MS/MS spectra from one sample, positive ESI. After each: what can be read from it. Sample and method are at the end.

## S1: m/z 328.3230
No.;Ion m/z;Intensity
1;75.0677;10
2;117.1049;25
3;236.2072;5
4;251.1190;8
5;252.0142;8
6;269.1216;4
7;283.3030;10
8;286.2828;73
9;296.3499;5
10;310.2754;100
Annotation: Best ion formula, uncertain: C20H42NO2+. Some main peaks are unassigned, so the spectrum may be mixed. Eluted at 9.7 min.

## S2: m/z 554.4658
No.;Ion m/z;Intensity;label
1;97.1015;6;C7H13+
2;111.1173;5;C8H15+
3;117.0906;5;
4;133.0866;100;
5;177.1133;29;
6;327.2014;7;
Annotation: C29H64NO8+; most likely C29H60O8 as [M+NH4]+. No structure assigned. This scan alone may not settle the call. Estimated probability 0.90. Eluted at 9.8 min.
Possible structures for C29H60O8 [M+NH4]+ (probability): CCCCCCCCCCCCCCCOCCOCCOCCOCCOCCOCCOCCO 30%; CC(C)CCCC(C)CCCC(C)CCOCCOCCOCCOCCOCCOCCOCCO 3%; none of these 67%

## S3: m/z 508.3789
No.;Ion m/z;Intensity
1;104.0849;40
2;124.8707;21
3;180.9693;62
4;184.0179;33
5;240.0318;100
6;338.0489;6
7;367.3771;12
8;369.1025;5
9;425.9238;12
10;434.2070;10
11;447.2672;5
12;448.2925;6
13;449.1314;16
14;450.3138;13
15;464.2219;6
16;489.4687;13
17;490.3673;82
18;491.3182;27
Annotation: Best ion formula, uncertain: C26H55NO6P+. Eluted at 10.1 min.

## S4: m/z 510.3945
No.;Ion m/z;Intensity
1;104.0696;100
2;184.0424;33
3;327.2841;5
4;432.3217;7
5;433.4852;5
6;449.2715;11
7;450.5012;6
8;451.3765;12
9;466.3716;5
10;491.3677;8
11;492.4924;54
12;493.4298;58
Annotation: Best ion formula, uncertain: C26H57NO6P+. Eluted at 10.2 min.

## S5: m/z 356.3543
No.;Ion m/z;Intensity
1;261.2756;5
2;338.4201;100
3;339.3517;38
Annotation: Best ion formula, uncertain: C22H46NO2+. Some main peaks are unassigned, so the spectrum may be mixed. Eluted at 9.8 min.

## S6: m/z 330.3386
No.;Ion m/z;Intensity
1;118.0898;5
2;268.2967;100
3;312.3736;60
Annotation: Best ion formula, uncertain: C20H44NO2+. Some main peaks are unassigned, so the spectrum may be mixed. Eluted at 9.9 min.

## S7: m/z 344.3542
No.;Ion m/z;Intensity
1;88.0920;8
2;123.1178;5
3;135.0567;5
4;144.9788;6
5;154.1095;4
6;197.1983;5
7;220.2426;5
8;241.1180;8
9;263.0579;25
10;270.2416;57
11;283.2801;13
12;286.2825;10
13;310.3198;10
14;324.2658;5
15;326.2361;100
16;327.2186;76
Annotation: Best ion formula, uncertain: C21H46NO2+. This scan alone may not settle the call. Some main peaks are unassigned, so the spectrum may be mixed. Eluted at 10.1 min.

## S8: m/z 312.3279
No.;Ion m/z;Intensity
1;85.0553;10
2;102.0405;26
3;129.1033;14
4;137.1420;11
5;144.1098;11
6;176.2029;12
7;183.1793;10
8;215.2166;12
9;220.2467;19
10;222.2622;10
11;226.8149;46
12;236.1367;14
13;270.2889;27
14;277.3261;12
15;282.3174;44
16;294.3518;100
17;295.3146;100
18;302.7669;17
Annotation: Best ion formula, uncertain: C20H42NO+. This scan alone may not settle the call. Some main peaks are unassigned, so the spectrum may be mixed. Eluted at 10.1 min.

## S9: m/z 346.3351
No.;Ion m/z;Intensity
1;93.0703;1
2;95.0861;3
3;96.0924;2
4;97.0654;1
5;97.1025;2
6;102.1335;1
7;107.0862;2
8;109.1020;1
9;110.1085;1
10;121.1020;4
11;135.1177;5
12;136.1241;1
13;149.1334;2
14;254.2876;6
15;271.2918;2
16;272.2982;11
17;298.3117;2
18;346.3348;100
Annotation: By mass alone: 135.1177 C10H15+, 121.1020 C9H13+, 109.1020 C8H13+, 107.0862 C8H11+, 97.0654 C6H9O+, 95.0861 C7H11+, 93.0703 C7H9+. Formula: undetermined. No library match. Eluted at 10.0 min.

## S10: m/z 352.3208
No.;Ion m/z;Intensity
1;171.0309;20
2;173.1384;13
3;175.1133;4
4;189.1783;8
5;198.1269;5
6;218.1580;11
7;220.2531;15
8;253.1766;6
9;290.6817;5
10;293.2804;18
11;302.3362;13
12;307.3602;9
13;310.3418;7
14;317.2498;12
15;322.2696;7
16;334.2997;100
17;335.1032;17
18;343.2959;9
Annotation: Best ion formula, uncertain: C20H43NNaO2+. This ion alone may not settle the call. Some main peaks are unassigned, so the spectrum may be mixed. Eluted at 10.0 min.

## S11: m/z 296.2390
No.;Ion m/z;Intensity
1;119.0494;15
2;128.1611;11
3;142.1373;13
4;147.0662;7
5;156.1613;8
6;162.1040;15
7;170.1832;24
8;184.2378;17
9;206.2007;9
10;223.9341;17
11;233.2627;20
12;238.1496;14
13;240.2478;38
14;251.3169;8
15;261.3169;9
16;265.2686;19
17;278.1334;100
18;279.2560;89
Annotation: Best ion formula, uncertain: C21H30N+. This scan alone may not settle the call. Some main peaks are unassigned, so the spectrum may be mixed. Eluted at 10.3 min.

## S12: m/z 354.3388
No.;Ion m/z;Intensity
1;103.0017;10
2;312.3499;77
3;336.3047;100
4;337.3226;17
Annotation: Best ion formula, uncertain: C22H44NO2+. This scan alone may not settle the call. Estimated probability 0.75. Eluted at 10.1 min.

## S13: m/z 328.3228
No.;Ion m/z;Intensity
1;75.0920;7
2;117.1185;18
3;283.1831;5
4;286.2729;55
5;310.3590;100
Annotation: Best ion formula, uncertain: C20H42NO2+. Some main peaks are unassigned, so the spectrum may be mixed. Eluted at 10.5 min.

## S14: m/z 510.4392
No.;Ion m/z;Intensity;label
1;97.1015;8;C7H13+
2;104.1076;13;
3;111.1175;4;C8H15+
4;117.0914;4;C6H13O2+
5;133.0867;100;
6;177.1131;32;
7;195.1239;6;C8H19O5+
8;239.1493;6;
9;283.1760;15;C12H27O7+
10;493.4119;5;C27H57O7+ loss of NH3
Annotation: [M+NH4]+ of C27H56O7; a weak lead is CCCCCCCCCCCCCCCOCCOCCOCCOCCOCCOCCO or something close to it. Estimated probability 0.53. Eluted at 10.0 min.
Possible structures for C27H56O7 [M+NH4]+ (probability): CCCCCCCCCCCCCCCOCCOCCOCCOCCOCCOCCO 27%; none of these 73%

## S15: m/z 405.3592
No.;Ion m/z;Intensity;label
1;89.0362;24;
2;133.0406;24;
3;151.0400;5;
4;177.1659;20;
5;195.1229;100;C8H19O5+
6;299.2852;21;
7;343.4180;5;
Annotation: Best ion formula, uncertain: C23H49O5+. Estimated probability 0.51. Eluted at 10.5 min.
Possible structures for C23H48O5 [M+H]+ (probability): 2-[2-[2-(2-pentadecoxyethoxy)ethoxy]ethoxy]ethanol, CCCCCCCCCCCCCCCOCCOCCOCCOCCO 35%; none of these 65%

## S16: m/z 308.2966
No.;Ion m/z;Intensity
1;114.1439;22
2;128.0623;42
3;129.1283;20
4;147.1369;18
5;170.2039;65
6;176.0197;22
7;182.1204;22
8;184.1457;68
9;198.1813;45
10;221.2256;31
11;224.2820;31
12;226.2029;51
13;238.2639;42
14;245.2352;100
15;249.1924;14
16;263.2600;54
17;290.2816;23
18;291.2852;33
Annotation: Best ion formula, uncertain: C20H38NO+. This scan alone may not settle the call. Some main peaks are unassigned, so the spectrum may be mixed. Eluted at 9.9 min.

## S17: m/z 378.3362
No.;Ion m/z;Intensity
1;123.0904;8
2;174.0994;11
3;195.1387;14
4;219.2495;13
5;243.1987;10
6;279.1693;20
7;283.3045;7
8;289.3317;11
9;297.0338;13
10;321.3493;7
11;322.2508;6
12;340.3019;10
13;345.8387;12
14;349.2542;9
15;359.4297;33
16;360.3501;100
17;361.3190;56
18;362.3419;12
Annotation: The ion is C22H45NNaO2+. This ion alone may not settle the call. Some main peaks are unassigned, so the spectrum may be mixed. Eluted at 10.3 min.

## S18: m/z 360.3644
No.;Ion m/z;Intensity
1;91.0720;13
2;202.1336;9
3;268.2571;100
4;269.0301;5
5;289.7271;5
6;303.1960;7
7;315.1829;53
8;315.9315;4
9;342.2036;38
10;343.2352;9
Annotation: Best ion formula, uncertain: C25H46N+. Some main peaks are unassigned, so the spectrum may be mixed. Eluted at 9.8 min.

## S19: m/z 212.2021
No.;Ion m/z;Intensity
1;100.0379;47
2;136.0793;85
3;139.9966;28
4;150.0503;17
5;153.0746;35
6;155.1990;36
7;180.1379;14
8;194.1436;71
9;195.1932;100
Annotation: Best ion formula, uncertain: C13H26NO+. Some main peaks are unassigned, so the spectrum may be mixed. Eluted at 10.3 min.

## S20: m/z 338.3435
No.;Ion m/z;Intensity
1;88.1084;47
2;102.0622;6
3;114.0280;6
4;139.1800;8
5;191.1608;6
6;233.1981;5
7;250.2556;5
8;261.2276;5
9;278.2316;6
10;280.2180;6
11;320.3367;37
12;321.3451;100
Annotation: Best ion formula, uncertain: C22H44NO+. This scan alone may not settle the call. Some main peaks are unassigned, so the spectrum may be mixed. Eluted at 9.7 min.

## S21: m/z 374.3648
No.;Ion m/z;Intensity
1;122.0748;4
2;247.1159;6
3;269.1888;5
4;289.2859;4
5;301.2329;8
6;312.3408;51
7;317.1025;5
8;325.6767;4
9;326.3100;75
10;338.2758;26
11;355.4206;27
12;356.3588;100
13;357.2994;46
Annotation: Best ion formula, uncertain: C22H48NO3+. Some main peaks are unassigned, so the spectrum may be mixed. Eluted at 9.9 min.

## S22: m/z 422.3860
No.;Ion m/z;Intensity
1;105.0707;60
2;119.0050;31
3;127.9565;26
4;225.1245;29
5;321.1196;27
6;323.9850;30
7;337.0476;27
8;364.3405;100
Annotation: Best ion formula, uncertain: C23H52NO5+. This scan alone may not settle the call. Eluted at 10.5 min.

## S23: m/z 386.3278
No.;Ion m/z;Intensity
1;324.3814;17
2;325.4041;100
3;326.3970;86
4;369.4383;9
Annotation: Best ion formula, uncertain: C22H44NO4+. This scan alone may not settle the call. Some main peaks are unassigned, so the spectrum may be mixed. Eluted at 10.0 min.

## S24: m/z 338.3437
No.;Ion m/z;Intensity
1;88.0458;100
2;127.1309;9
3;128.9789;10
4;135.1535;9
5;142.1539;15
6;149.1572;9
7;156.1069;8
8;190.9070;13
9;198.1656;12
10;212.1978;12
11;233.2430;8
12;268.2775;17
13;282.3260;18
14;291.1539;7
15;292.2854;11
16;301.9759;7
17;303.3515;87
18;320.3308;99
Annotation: Best ion formula, uncertain: C22H44NO+. This scan alone may not settle the call. Some main peaks are unassigned, so the spectrum may be mixed. Eluted at 10.3 min.

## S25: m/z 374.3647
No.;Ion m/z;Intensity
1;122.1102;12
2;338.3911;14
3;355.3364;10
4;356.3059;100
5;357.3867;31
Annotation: Best ion formula, uncertain: C22H48NO3+. This scan alone may not settle the call. Some main peaks are unassigned, so the spectrum may be mixed. Eluted at 10.3 min.

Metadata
Organism or sample type: Homo sapiens
Instrument: LTQ Orbitrap Velos
Time: 48 h
Material: cells
Strain: HEK293T
Treatment: GFP plasmid
Dataset: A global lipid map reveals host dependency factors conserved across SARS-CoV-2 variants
